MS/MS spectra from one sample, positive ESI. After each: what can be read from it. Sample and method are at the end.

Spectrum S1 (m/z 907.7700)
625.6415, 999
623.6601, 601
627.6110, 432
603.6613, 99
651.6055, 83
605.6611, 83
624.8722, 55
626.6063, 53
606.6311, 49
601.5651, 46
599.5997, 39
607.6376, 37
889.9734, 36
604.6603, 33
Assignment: Ion formula C57H104NaO6+; adduct and structure open. A better scan would help confirm this. Eluted at 1702 s.

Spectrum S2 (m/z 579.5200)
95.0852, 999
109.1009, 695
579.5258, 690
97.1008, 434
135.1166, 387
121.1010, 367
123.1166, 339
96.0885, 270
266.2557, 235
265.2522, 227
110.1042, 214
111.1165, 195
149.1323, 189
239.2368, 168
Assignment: Low-mass fragments fit 149.1323 C11H17+, 135.1166 C10H15+, 123.1166 C9H15+, 121.1010 C9H13+, 111.1165 C8H15+, 109.1009 C8H13+, 97.1008 C7H13+, 95.0852 C7H11+. Eluted at 1695 s.

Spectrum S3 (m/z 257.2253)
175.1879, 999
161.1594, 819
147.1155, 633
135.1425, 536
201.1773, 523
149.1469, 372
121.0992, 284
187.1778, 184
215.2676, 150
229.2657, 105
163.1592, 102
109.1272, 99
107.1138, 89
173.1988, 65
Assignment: Ion formula C19H29+; adduct and structure open. A better scan would help confirm this. Some main peaks are unassigned, so the spectrum may be mixed. Eluted at 1718 s.

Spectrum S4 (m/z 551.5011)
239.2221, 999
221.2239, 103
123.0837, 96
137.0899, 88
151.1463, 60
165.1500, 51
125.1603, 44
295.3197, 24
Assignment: Ion formula C35H67O4+; adduct and structure open. A better scan would help confirm this. Eluted at 1695 s.

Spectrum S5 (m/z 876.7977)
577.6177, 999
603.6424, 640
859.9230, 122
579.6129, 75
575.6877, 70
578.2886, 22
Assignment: Ion formula probably C55H106NO6+. A better scan would help confirm this. Eluted at 1699 s.

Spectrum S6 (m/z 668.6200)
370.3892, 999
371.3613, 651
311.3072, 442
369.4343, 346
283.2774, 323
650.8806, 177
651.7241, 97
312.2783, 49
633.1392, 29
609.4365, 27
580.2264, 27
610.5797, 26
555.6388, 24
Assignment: Ion formula probably C41H82NO5+. A better scan would help confirm this. Eluted at 1724 s.

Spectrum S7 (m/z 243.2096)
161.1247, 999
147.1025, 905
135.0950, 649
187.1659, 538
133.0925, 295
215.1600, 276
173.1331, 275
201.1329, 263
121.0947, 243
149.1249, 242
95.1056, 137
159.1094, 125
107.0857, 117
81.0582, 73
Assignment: Ion formula C18H27+; adduct and structure open. A better scan would help confirm this. Some main peaks are unassigned, so the spectrum may be mixed. Eluted at 1716 s.

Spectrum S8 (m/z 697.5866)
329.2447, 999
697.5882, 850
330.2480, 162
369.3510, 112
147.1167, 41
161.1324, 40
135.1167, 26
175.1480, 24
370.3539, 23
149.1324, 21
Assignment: Ion C47H78NaO2+, likely [M+Na]+ of C47H78O2; structure open. Class: Steroids and steroid derivatives. Confidence 0.95. Eluted at 1722 s.
Fragment ions: 147.1167 C11H15+ | 329.2447 C20H34NaO2+ | 369.3510 C27H45+ | 697.5882 C47H78NaO2+ precursor

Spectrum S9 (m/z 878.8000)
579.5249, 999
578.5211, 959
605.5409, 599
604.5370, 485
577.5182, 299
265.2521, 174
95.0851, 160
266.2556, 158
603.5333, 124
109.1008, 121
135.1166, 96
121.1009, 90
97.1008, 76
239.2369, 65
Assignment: Low-mass fragments fit 135.1166 C10H15+, 121.1009 C9H13+, 109.1008 C8H13+, 97.1008 C7H13+, 95.0851 C7H11+. Eluted at 1691 s.

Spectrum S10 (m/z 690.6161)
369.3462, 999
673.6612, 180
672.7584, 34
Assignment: Ion formula probably C47H80NO2+. Some main peaks are unassigned, so the spectrum may be mixed. Eluted at 1697 s.

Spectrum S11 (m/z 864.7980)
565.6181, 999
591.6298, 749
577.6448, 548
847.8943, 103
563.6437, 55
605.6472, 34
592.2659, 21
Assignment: Ion formula C54H106NO6+; adduct and structure open. A better scan would help confirm this. Eluted at 1705 s.

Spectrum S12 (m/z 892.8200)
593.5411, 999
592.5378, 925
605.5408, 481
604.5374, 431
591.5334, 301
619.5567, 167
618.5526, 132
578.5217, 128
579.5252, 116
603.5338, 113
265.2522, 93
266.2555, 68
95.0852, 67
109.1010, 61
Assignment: Ion formula C56H108NO6+; adduct and structure open. The selected precursor is its M+2 isotope peak. Eluted at 1707 s.

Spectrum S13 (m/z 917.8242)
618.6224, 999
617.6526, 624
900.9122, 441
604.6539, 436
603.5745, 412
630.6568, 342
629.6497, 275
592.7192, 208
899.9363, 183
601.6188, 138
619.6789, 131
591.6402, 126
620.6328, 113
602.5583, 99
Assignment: Ion formula probably C57H109N2O6+. Another ion of the same compound would help confirm this. Eluted at 1703 s.

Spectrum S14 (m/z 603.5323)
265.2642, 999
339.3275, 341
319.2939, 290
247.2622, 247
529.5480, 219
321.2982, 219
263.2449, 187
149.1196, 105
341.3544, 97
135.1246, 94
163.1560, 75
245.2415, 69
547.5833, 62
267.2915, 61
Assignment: Ion formula probably C39H71O4+. Eluted at 1701 s.

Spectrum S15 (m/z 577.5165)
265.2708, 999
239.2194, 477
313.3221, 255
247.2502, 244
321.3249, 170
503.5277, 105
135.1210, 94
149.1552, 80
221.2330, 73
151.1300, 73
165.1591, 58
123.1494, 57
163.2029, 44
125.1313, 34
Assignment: Ion formula C37H69O4+; adduct and structure open. A better scan would help confirm this. Eluted at 1701 s.

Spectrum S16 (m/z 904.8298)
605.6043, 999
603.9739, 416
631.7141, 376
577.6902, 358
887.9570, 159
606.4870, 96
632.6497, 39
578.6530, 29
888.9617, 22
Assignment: Ion formula probably C57H110NO6+. Eluted at 1724 s.

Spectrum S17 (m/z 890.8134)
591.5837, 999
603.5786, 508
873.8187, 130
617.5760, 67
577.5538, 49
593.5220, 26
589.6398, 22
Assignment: Ion formula probably C56H108NO6+. A better scan would help confirm this. Eluted at 1705 s.

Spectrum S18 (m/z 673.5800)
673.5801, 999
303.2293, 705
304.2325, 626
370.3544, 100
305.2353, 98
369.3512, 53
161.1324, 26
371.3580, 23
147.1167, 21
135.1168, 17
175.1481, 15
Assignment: Ion formula probably C45H76NaO2+. The selected precursor is its M+2 isotope peak. Eluted at 1720 s.

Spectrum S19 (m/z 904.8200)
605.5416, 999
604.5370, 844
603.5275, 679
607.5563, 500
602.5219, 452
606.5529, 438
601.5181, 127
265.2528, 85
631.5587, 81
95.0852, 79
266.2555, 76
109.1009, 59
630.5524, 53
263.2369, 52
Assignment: Ion formula C57H108NO6+; adduct and structure open. The selected precursor is its M+2 isotope peak. Eluted at 1702 s.

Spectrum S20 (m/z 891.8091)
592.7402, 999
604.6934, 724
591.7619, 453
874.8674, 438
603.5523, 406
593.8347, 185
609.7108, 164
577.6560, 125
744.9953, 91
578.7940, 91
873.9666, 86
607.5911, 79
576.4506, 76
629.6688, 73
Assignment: Ion formula probably C55H107N2O6+. Another ion of the same compound would help confirm this. Eluted at 1697 s.

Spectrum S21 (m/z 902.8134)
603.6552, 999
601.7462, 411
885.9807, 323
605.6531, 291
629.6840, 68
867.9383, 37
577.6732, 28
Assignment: Ion formula probably C57H108NO6+. Eluted at 1699 s.

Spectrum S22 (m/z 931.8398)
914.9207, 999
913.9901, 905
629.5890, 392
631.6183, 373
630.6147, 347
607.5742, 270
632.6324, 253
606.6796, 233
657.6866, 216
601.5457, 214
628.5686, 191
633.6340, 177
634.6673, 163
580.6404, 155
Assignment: Ion formula probably C58H111N2O6+. Another ion of the same compound would help confirm this. Eluted at 1712 s.

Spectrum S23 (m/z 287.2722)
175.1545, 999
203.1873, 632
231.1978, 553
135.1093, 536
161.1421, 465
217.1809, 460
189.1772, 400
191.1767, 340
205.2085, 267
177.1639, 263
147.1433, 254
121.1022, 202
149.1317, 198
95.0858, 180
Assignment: Ion formula C21H35+; adduct and structure open. A better scan would help confirm this. Some main peaks are unassigned, so the spectrum may be mixed. Eluted at 1718 s.

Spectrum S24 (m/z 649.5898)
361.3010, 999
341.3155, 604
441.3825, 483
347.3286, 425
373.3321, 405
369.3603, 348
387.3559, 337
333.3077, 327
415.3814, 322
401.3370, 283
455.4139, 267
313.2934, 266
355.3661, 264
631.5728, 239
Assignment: Ion formula probably C45H77O2+. A better scan would help confirm this. Some main peaks are unassigned, so the spectrum may be mixed. Eluted at 1720 s.

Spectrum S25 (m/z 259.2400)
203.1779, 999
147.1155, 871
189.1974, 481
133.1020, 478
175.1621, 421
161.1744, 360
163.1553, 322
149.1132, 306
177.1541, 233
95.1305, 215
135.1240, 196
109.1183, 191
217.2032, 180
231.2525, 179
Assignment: Ion formula C19H31+; adduct and structure open. A better scan would help confirm this. Some main peaks are unassigned, so the spectrum may be mixed. Eluted at 1719 s.

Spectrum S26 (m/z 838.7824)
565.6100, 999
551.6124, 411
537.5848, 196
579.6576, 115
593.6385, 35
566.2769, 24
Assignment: Ion formula probably C52H104NO6+. A better scan would help confirm this. Eluted at 1708 s.

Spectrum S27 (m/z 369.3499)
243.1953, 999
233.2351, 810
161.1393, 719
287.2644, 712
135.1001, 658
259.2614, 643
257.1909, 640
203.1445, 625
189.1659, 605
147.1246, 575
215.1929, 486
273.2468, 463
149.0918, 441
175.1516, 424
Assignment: Ion formula C27H45+; adduct and structure open. A better scan would help confirm this. Some main peaks are unassigned, so the spectrum may be mixed. Eluted at 1705 s.

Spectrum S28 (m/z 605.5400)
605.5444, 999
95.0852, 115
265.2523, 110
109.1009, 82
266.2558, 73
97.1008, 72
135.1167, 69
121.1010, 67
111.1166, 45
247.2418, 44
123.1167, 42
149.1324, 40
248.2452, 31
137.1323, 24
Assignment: Low-mass fragments fit 149.1324 C11H17+, 137.1323 C10H17+, 135.1167 C10H15+, 123.1167 C9H15+, 121.1010 C9H13+, 111.1166 C8H15+, 109.1009 C8H13+, 97.1008 C7H13+, 95.0852 C7H11+. Candidate ion formulas, none certain: C41H69N2O+ (score 0.10, explains 72%). Eluted at 1697 s.

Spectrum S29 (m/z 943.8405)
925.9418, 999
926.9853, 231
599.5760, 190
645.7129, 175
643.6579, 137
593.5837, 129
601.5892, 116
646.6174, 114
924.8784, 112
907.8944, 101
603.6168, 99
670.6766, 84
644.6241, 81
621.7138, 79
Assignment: Ion formula probably C59H111N2O6+. Another ion of the same compound would help confirm this. Eluted at 1699 s.

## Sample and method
Sample origin: Homo sapiens
Instrument: LTQ Velos ETD
Material: blood plasma
Method: LC-MS/MS lipidomics, positive mode
Dataset: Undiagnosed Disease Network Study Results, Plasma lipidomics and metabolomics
